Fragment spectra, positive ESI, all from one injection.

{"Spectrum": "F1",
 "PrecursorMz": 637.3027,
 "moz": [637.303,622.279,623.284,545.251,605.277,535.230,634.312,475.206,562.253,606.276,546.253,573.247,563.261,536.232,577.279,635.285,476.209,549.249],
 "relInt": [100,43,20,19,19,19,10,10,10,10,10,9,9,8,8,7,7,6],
 "assignment": ["precursor","C36H38N4O6+•","","C31H35N3O6+•","C36H37N4O5+","","","","","","","","","","C35H37N4O4+","","C31H28N2O3+•","C33H33N4O4+"]}
Interpretation: Likely formula C37H40N4O6 ([M+H]+, ion C37H41N4O6+). Class: Tetrapyrroles and derivatives. A better scan would help confirm this. Retention 4.3 min.
Possible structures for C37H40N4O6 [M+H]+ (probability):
  C=Cc1c(C)c2cc3[nH]c(cc4nc(c(CC(=O)OC)c5nc(cc1[nH]2)C(C)=C5C(=O)OC)C(CCC(=O)OC)C4C)c(C)c3C=C 0.30
  C=Cc1cc2cc3[nH]c(cc4nc(cc5nc(cc1[nH]2)C(C)=C5CCC(=O)OC)C(CCC(=O)OC)=C4C)c(C)c3CCC(=O)OC 0.03
  something else 0.67

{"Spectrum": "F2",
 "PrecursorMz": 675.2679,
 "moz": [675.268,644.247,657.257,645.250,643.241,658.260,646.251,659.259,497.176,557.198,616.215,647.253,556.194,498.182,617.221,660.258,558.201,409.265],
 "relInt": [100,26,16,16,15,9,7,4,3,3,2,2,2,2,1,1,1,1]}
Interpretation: Precursor loses H2O to 657.257, CH4O to 643.241. Retention 2.9 min.

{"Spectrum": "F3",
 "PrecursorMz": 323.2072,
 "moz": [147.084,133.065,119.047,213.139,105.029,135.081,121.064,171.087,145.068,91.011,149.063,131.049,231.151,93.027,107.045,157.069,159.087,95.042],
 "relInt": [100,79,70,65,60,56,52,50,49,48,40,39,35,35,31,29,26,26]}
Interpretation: Low-mass fragments fit 171.087 C6H11N4O2+. Retention 3.1 min.

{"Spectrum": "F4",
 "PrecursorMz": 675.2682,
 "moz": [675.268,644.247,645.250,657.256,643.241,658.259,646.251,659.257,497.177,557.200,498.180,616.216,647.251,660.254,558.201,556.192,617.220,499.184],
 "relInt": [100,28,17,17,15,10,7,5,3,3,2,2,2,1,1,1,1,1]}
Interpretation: Precursor loses H2O to 657.256, CH4O to 643.241. Retention 3.0 min.

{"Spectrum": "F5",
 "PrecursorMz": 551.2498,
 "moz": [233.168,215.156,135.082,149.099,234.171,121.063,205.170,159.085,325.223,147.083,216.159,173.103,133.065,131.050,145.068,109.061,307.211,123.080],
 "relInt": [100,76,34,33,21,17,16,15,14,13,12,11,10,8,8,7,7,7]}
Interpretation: Low-mass fragments fit 173.103 C6H13N4O2+. Retention 3.3 min.

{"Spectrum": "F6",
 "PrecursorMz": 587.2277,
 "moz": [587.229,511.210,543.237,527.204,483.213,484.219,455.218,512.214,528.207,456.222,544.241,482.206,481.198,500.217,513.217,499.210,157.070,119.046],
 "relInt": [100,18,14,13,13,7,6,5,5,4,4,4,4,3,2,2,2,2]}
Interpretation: Candidate ion formulas, none certain: C26H39N2O11S+ (score 0.30, explains 82%). Precursor loses CO2 to 543.237, C2H4O2 to 527.204. Retention 4.1 min.

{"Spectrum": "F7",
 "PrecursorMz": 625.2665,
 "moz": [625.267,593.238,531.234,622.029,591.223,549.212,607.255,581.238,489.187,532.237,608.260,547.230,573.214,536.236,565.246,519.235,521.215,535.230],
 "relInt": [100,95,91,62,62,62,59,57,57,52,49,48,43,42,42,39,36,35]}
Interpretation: Likely formula C35H36N4O7 ([M+H]+, ion C35H37N4O7+). Retention 3.9 min.

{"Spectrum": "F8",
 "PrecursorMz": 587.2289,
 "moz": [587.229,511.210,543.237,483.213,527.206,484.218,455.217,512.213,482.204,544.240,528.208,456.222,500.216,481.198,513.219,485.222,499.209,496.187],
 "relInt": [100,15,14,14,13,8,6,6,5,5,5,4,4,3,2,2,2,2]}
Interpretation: Precursor loses CO2 to 543.237, C2H4O2 to 527.206. Retention 4.0 min.

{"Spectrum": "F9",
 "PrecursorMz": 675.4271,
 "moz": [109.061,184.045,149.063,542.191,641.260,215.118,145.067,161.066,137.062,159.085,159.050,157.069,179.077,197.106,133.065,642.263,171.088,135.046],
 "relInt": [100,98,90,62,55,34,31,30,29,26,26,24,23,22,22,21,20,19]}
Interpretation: Low-mass fragments fit 171.088 C6H11N4O2+. Retention 3.5 min.

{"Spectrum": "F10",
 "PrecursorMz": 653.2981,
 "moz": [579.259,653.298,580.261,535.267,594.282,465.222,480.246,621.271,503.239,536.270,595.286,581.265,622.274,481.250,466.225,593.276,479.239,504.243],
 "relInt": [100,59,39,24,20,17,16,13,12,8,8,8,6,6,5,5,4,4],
 "assignment": ["C34H35N4O5+","precursor","","C30H37N3O6+•","C35H38N4O5+•","C35H29O+","","C36H37N4O6+","","","","","","","","C35H37N4O5+","",""]}
Interpretation: Likely formula C37H40N4O7 ([M+H]+, ion C37H41N4O7+). Retention 4.3 min.
Possible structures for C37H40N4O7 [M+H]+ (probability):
  C=Cc1c2[nH]c(c1C)C=C1N=C(C(=C(O)C(=O)OC)C3=NC(=CC4=NC(=C2)C(C)=C4CC)C(C)=C3C(=O)OC)C(CCC(=O)OC)C1C 0.13
  something else 0.87

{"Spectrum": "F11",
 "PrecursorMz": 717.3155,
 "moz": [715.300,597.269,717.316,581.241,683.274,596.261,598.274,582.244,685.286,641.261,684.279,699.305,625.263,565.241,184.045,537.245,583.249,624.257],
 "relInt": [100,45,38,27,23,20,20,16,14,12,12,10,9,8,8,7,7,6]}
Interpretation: Candidate ion formulas, none certain: C39H49N4O5S2+ (score 0.47, explains 100%). Precursor loses CH4O to 685.286. Retention 3.8 min.

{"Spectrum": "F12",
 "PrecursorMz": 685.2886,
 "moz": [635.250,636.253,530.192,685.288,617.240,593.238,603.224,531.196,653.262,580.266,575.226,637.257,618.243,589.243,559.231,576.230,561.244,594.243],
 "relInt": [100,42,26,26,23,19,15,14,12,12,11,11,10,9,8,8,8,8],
 "assignment": ["C36H35N4O7+","","C29H28N3O7+","precursor","C36H33N4O6+","C34H33N4O6+","C35H31N4O6+","","C36H37N4O8+","C31H38N3O8+","","","","","","","",""]}
Interpretation: Likely formula C37H40N4O9 ([M+H]+, ion C37H41N4O9+). Class: Tetrapyrroles and derivatives. Retention 3.7 min.

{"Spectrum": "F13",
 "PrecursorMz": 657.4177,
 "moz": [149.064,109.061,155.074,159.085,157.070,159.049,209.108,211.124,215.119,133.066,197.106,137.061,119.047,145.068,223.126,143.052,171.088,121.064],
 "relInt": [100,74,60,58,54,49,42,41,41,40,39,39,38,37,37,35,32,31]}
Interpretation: Low-mass fragments fit 171.088 C6H11N4O2+. Retention 4.0 min.

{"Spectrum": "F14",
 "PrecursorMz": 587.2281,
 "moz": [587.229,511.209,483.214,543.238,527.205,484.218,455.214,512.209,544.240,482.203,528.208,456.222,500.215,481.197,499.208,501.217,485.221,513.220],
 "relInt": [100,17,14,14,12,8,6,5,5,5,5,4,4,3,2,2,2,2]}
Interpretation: Candidate ion formulas, none certain: C26H39N2O11S+ (score 0.32, explains 84%). Precursor loses CO2 to 543.238, C2H4O2 to 527.205. Retention 4.2 min.

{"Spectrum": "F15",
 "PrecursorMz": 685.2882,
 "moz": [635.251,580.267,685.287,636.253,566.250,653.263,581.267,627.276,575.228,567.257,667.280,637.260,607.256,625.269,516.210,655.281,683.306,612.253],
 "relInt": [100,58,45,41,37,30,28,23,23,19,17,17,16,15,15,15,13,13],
 "assignment": ["C36H35N4O7+","","precursor","","C30H36N3O8+","C36H37N4O8+","","","","C30H37N3O8+•","","","C35H35N4O6+","","C26H32N2O9+•","","",""]}
Interpretation: Likely formula C37H40N4O9 ([M+H]+, ion C37H41N4O9+). A better scan would help confirm this. Retention 3.7 min.

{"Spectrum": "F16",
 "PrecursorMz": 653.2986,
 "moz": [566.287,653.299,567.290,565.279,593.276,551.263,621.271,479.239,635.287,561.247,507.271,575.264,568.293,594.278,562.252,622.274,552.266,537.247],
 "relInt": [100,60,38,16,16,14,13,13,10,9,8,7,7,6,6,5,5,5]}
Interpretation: Likely formula C37H40N4O7 ([M+H]+, ion C37H41N4O7+). Retention 4.2 min.

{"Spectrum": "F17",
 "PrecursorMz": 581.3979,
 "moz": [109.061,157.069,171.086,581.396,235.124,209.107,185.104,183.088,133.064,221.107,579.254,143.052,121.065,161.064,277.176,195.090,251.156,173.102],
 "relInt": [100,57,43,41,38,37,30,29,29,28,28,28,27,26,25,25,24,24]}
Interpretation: Low-mass fragments fit 133.064 C9H9O+, 121.065 C8H9O+. Retention 3.9 min.

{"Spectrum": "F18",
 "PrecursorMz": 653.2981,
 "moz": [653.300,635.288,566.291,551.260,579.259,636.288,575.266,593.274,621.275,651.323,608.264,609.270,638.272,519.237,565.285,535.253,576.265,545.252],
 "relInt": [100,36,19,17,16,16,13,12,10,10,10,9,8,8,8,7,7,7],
 "assignment": ["precursor","C37H39N4O6+","C36H40NO5+","","C34H35N4O5+","","C35H35N4O4+","C35H37N4O5+","","","","C35H37N4O6+","C36H38N4O7+•","C31H35O7+","","C29H35N4O6+","",""]}
Interpretation: Likely formula C37H40N4O7 ([M+H]+, ion C37H41N4O7+). Class: Tetrapyrroles and derivatives. Retention 4.3 min.

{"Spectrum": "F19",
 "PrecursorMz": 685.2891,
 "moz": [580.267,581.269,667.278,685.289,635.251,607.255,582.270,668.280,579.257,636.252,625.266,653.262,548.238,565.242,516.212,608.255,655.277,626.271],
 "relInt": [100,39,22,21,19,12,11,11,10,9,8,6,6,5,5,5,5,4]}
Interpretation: Likely formula C37H40N4O9 ([M+H]+, ion C37H41N4O9+). Retention 3.7 min.

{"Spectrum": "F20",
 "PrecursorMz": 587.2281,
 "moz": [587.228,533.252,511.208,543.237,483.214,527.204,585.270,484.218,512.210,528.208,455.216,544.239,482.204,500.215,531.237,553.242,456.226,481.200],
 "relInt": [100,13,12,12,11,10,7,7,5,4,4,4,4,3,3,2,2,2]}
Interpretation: Precursor loses CO2 to 543.237, C2H4O2 to 527.204. Retention 4.0 min.

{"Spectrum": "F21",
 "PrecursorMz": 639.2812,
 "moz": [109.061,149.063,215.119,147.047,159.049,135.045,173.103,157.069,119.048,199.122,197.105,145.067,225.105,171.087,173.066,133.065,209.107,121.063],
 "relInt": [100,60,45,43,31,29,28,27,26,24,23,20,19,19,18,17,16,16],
 "assignment": ["C2H9N2O3+","","C13H15N2O+","","","","C6H13N4O2+","","C6H5N3+•","","C10H15NO3+•","","","C6H11N4O2+","C5H9N4O3+","C9H9O+","C14H13N2+","C6H7N3+•"]}
Interpretation: Ion formula probably C36H39N4O7+. A better scan would help confirm this. Retention 3.8 min.
Possible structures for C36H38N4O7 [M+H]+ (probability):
  C=CC1=C(C)C(C=C2N=C(C3=c4[nH]c(=Cc5[nH]c(C=O)c(C)c5CC)c(C)c4C(=O)C3C(=O)OC)C(CCC(=O)OC)C2C)=NC1=O 0.12
  C=Cc1c2[nH]c(c1CO)C=C1NC(=C3c4[nH]c(c(C)c4C(=O)C3C(=O)OC)C=c3[nH]c(c(C=O)c3CC)=C2)C(CCC(=O)OC)C1C 0.04
  C=Cc1c2[nH]c(c1C)C=C1NC(=C3c4[nH]c(c(CO)c4C(=O)C3C(=O)OC)C=c3[nH]c(c(C=O)c3CC)=C2)C(CCC(=O)OC)C1C 0.03
  something else 0.81

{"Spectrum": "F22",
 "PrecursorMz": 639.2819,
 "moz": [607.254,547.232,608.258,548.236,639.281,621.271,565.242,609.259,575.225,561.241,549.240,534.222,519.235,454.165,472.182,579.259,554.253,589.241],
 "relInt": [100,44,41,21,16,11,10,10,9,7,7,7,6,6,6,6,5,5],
 "assignment": ["C35H35N4O6+","","","","precursor","C36H37N4O6+","","","","","","C29H32N3O7+","","C28H24NO5+","","C34H35N4O5+","C34H36NO6+",""]}
Interpretation: Likely formula C36H38N4O7 ([M+H]+, ion C36H39N4O7+). Class: Tetrapyrroles and derivatives. Retention 3.7 min.
Possible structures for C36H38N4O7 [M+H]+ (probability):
  C=CC1=C(C)C(C=C2N=C(C3=c4[nH]c(=Cc5[nH]c(C=O)c(C)c5CC)c(C)c4C(=O)C3C(=O)OC)C(CCC(=O)OC)C2C)=NC1=O 0.19
  C=Cc1c2[nH]c(c1CO)C=C1NC(=C3c4[nH]c(c(C)c4C(=O)C3C(=O)OC)C=c3[nH]c(c(C=O)c3CC)=C2)C(CCC(=O)OC)C1C 0.07
  C=Cc1c2[nH]c(c1C)C=C1NC(=C3c4[nH]c(c(CO)c4C(=O)C3C(=O)OC)C=c3[nH]c(c(C=O)c3CC)=C2)C(CCC(=O)OC)C1C 0.05
  something else 0.69

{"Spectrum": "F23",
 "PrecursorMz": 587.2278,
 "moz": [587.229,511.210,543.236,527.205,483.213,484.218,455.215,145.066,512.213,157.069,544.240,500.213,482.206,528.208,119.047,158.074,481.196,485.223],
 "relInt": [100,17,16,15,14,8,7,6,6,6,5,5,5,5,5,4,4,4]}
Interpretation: Precursor loses CO2 to 543.236, C2H4O2 to 527.205. Retention 4.1 min.

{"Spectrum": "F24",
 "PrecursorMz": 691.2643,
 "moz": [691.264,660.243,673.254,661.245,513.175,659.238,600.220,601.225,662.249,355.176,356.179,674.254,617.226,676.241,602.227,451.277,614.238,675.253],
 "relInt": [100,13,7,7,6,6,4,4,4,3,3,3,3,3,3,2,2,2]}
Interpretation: Precursor loses H2O to 673.254, CH4O to 659.238. Retention 2.9 min.

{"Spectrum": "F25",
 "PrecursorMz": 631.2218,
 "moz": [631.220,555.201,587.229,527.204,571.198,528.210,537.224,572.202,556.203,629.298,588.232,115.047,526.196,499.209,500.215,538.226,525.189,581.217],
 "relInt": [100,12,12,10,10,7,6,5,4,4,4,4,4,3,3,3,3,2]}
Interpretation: Likely formula C36H30N4O7 ([M+H]+, ion C36H31N4O7+). Retention 3.9 min.

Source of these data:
Species: Pseudo-nitzschia multistriata
Mass spectrometer: impact HD
Study design: and exo-metabolomes of different Pseudo-nitzschia multistriata diatom strains were profiled by LC-MS/MS. Cell pellets (endometabolome) and culture medium extracts (exometabolome) from many strains were analysed, together with medium blanks and QC runs.
Preparation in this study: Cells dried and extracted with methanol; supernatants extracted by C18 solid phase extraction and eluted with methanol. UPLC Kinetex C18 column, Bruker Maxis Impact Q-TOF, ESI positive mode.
Material: cells (endometabolome)
Dataset: Pseudo-nitzschia multistriata
Repository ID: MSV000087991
